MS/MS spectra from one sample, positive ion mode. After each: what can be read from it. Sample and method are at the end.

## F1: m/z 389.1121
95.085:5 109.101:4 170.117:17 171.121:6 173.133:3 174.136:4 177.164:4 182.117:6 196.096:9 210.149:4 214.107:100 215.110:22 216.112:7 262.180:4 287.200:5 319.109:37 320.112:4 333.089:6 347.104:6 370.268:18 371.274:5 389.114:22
Fragments with one fitting formula: 170.117 C9H16NO2+. Ranked ion formulas (unconfirmed): C14H21N4O7S+ (72% of fragment height). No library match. tR 8.5 min.

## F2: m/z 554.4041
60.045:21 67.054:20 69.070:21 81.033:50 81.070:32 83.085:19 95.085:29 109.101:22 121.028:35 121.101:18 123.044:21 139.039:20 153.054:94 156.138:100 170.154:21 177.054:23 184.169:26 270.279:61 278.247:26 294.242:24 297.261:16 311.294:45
Fragments with one fitting formula: 170.154 C10H20NO+, 156.138 C9H18NO+, 153.054 C8H9O3+, 139.039 C7H7O3+, 123.044 C7H7O2+, 109.101 C8H13+, 95.085 C7H11+, 83.085 C6H11+, 81.070 C6H9+, 81.033 C5H5O+, 69.070 C5H9+, 67.054 C5H7+, 60.045 C2H6NO+. No formula scored well. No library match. tR 8.6 min.

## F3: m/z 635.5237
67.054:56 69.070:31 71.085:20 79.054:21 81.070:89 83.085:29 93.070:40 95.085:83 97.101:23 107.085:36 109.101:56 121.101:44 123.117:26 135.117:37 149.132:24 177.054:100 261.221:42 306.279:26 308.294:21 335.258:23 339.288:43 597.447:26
Tentative composition C39H71O6+. tR 9.5 min.
Peaks: 339.288: C21H39O3+ | 335.258: C21H35O3+ | 261.221: C18H29O+ | 177.054: C10H9O3+ | 149.132: C11H17+ | 135.117: C10H15+ | 123.117: C9H15+ | 109.101: C8H13+ | 107.085: C8H11+ | 97.101: C7H13+ | 95.085: C7H11+ | 93.070: C7H9+ | 83.085: C6H11+ | 81.070: C6H9+ | 79.054: C6H7+ | 71.085: C5H11+ | 69.070: C5H9+ | 67.054: C5H7+

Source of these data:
Organism: Alternaria
Instrument: Q Exactive
Method: C18 reverse phase, positive ESI, Q Exactive
Time: 3 weeks
Material: fungal culture extract
Extract: ethyl acetate
Study: Chemical and Genetic Fungal Diversity
